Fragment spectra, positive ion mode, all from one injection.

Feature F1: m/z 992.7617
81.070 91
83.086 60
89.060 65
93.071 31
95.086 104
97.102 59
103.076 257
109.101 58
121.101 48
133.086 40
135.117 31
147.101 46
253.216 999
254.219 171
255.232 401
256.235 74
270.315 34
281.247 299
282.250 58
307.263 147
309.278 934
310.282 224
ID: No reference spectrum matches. No formula scored well. By mass alone: 97.102 C7H13+, 89.060 C4H9O2+, 83.086 C6H11+. RT = 632 s

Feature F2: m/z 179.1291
81.045 84 C4H5N2+
95.061 305 C5H7N2+
96.056 98 C4H6N3+
97.076 174 C5H9N2+
109.076 77 C6H9N2+
110.072 229 C5H8N3+
111.092 107 C6H11N2+
112.087 197 C5H10N3+
116.972 76
120.056 71 C6H6N3+
121.076 65 C7H9N2+
122.071 121 C6H8N3+
136.087 239 C7H10N3+
137.082 999 C6H9N4+
137.106 88 C8H13N2+
138.102 277 C7H12N3+
139.061 69
139.098 151 C6H11N4+
161.082 90
162.102 128 C9H12N3+
163.097 83 C8H11N4+
179.128 295 precursor
ID: Ion formula C9H15N4+; adduct and structure open. This scan alone may not settle the call. RT = 640 s

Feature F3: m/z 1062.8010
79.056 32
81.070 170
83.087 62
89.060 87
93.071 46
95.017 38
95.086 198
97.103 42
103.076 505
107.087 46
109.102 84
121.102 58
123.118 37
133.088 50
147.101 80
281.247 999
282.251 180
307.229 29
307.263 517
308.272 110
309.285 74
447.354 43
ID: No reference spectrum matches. No formula scored well. By mass alone: 89.060 C4H9O2+, 83.087 C6H11+. RT = 634 s

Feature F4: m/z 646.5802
81.071 177 C6H9+
83.087 86 C6H11+
89.061 398
95.087 123 C7H11+
103.076 940 C5H11O2+
109.102 298 C8H13+
123.119 109 C9H15+
133.087 110
167.058 83
200.237 999 C13H30N+
225.045 107
255.236 299 C16H31O2+
269.247 694 C17H33O2+
270.255 93
281.252 450
295.267 307 C19H35O2+
307.267 267 C20H35O2+
309.283 373 C20H37O2+
324.287 80
338.107 83
404.120 80
470.577 76
ID: Best ion formula, uncertain: C41H76NO4+. This scan alone may not settle the call. RT = 632 s

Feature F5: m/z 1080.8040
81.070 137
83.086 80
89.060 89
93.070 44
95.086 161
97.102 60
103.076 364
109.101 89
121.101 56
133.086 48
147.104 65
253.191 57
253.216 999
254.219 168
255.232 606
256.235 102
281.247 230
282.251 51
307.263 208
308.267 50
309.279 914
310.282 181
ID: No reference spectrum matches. No formula scored well. By mass alone: 97.102 C7H13+, 89.060 C4H9O2+, 83.086 C6H11+. RT = 632 s

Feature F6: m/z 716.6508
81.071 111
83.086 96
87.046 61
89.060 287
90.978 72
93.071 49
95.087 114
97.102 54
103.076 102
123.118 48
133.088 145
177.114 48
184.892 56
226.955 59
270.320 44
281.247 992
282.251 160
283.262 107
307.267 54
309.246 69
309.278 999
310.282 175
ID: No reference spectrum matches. No formula scored well. By mass alone: 97.102 C7H13+, 95.087 C7H11+, 89.060 C4H9O2+, 87.046 C4H7O2+, 83.086 C6H11+, 81.071 C6H9+. Commonly read as 89.060 (polyethylene glycol unit), though other structures fit. RT = 649 s

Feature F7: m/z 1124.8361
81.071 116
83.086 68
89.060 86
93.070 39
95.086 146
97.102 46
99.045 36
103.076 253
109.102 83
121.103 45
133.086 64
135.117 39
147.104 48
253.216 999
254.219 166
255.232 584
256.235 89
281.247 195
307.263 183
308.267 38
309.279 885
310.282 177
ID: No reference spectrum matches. No formula scored well. By mass alone: 89.060 C4H9O2+, 83.086 C6H11+. RT = 629 s

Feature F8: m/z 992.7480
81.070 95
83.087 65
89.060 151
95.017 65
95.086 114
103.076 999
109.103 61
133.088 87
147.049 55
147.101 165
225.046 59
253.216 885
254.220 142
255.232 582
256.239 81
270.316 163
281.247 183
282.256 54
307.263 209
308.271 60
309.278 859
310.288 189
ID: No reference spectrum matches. No formula scored well. By mass alone: 109.103 C8H13+, 89.060 C4H9O2+, 83.087 C6H11+. Commonly read as 89.060 (polyethylene glycol unit), though other structures fit. RT = 639 s

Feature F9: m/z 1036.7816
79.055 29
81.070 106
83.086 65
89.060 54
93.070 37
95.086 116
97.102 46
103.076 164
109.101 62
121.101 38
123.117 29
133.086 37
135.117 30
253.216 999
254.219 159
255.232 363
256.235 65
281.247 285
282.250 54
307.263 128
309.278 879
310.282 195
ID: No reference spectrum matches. No formula scored well. By mass alone: 89.060 C4H9O2+, 83.086 C6H11+. RT = 629 s

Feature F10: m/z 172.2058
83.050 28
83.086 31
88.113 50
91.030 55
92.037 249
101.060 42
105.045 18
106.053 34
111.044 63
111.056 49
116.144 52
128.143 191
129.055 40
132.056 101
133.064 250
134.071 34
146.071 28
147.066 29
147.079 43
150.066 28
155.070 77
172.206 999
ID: Best ion formula, uncertain: C11H26N+. The call may need more than this one scan. RT = 631 s

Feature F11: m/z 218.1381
81.071 142 C6H9+
82.946 90
83.050 106 C5H7O+
95.062 94
110.072 170
111.044 329 C6H7O2+
112.088 99
126.128 328 C8H16N+
129.056 103 C6H9O3+
136.087 199
137.084 146
151.100 98
155.070 558
156.074 137
172.133 754 C9H18NO2+
173.081 395
173.139 92
175.098 176 C8H15O4+
176.096 102
177.116 163
178.111 110
218.139 999 precursor
ID: Best ion formula, uncertain: C10H20NO4+. RT = 651 s

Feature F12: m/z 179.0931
95.061 278 C5H7N2+
96.056 87 C4H6N3+
97.076 128 C5H9N2+
109.076 68 C6H9N2+
110.072 169 C5H8N3+
111.092 89 C6H11N2+
112.087 135 C5H10N3+
116.972 62
120.056 73 C6H6N3+
121.076 64 C7H9N2+
122.072 109 C6H8N3+
136.087 190 C7H10N3+
137.082 999 C6H9N4+
137.106 65
138.086 70
138.102 202
139.061 66 C5H7N4O+
139.098 136
155.975 63
161.082 78 C8H9N4+
162.102 95
179.093 187 precursor
ID: Ion C8H11N4O+, likely [M+H]+ of C8H10N4O; structure open. RT = 643 s

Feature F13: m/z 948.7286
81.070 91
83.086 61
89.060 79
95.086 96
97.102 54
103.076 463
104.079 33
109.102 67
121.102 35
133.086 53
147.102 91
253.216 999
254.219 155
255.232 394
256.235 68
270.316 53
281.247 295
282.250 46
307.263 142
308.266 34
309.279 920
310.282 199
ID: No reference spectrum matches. No formula scored well. By mass alone: 97.102 C7H13+, 89.060 C4H9O2+, 83.086 C6H11+. RT = 636 s

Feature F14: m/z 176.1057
82.053 339
83.061 49
93.045 86
94.053 185
95.061 246
97.077 41
108.057 35
108.069 104
109.077 40
110.072 51
120.056 76
122.071 58
134.071 602
135.079 999 C9H11O+
136.074 60
136.086 137
137.082 57
148.087 38
149.082 53
153.090 64
161.082 97
176.106 574 precursor
ID: Best ion formula, uncertain: C11H14NO+. This scan alone may not settle the call. RT = 640 s

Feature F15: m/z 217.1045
83.050 164 C5H7O+
101.060 134
109.077 100 C6H9N2+
110.071 188 C5H8N3+
111.044 553
122.071 129 C6H8N3+
129.055 230
134.071 264 C7H8N3+
135.068 146
136.089 194
137.084 99
149.082 159
155.070 999
156.076 110
161.084 91 C8H9N4+
172.135 167
173.081 765
174.087 95
175.098 354
176.095 242
177.116 115 C9H13N4+
199.097 98 C9H12N4Na+
ID: Best ion formula, uncertain: C9H14N4NaO+. This scan alone may not settle the call. RT = 639 s

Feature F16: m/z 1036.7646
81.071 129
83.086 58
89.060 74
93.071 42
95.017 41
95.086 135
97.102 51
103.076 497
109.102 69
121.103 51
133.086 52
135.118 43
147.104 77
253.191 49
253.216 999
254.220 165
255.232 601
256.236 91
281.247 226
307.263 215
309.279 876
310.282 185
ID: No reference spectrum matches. No formula scored well. By mass alone: 121.103 C9H13+, 97.102 C7H13+, 89.060 C4H9O2+, 83.086 C6H11+. RT = 635 s

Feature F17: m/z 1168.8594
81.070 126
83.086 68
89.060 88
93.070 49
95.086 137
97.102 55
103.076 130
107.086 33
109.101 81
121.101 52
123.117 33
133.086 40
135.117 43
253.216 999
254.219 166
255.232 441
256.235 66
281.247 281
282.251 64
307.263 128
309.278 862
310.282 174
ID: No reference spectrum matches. No formula scored well. By mass alone: 97.102 C7H13+, 89.060 C4H9O2+, 83.086 C6H11+. RT = 623 s

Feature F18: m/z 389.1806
83.050 100 C5H7O+
83.086 27
101.060 31
111.044 179 C6H7O2+
113.060 27
127.075 61 C7H11O2+
129.055 56 C6H9O3+
149.023 945 C8H5O3+
155.070 999
156.074 95
167.034 84 C8H7O4+
173.081 329
174.084 42
217.107 185 C10H17O5+
218.111 30
261.133 41 C12H21O6+
345.131 38
389.180 396 precursor
ID: Tentatively 1,4,7,14,17-pentaoxacyclotricosane-8,13,18,23-tetrone, O=C1CCCCC(=O)OCCOC(=O)CCCCC(=O)OCCOCCO1 (C18H28O9, [M+H]+). RT = 625 s.
Candidates for C18H28O9 [M+H]+, with the chance of each: 1,4,7,14,17-pentaoxacyclotricosane-8,13,18,23-tetrone, O=C1CCCCC(=O)OCCOC(=O)CCCCC(=O)OCCOCCO1: 0.65; other: 0.35

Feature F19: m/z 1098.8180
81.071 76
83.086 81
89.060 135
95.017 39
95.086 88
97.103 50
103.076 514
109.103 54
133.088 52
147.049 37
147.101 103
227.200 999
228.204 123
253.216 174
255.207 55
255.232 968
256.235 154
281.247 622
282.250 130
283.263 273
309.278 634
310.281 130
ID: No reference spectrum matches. No formula scored well. By mass alone: 109.103 C8H13+, 97.103 C7H13+, 89.060 C4H9O2+, 83.086 C6H11+. RT = 625 s

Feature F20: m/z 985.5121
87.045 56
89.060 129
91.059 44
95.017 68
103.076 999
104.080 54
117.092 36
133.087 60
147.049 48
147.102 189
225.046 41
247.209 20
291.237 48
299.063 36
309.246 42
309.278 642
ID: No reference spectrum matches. No formula scored well. By mass alone: 89.060 C4H9O2+, 87.045 C4H7O2+. RT = 641 s

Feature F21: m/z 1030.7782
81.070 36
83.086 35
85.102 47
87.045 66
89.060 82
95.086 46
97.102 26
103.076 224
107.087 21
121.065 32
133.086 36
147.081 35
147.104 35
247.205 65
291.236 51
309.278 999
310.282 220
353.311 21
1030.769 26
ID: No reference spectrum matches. No formula scored well. By mass alone: 89.060 C4H9O2+, 87.045 C4H7O2+. RT = 633 s

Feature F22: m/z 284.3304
99.081 34
102.128 19 C6H16N+
103.076 6
109.077 7
110.072 6
116.973 16
148.088 6
151.099 10
172.208 15 C11H26N+
186.222 265 C12H28N+
187.225 40
202.111 5
233.904 38
238.883 16
243.140 12
256.892 10
261.894 32
284.331 999 precursor
ID: Best ion formula, uncertain: C19H42N+. This scan alone may not settle the call. RT = 642 s

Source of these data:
Source: Homo sapiens
Instrument: Q Exactive
Preparation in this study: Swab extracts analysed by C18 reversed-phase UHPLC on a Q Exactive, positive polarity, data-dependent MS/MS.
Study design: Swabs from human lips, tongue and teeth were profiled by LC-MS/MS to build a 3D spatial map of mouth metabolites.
Material: mouth swab
Method: C18 RP-UHPLC, Q Exactive, positive mode
Data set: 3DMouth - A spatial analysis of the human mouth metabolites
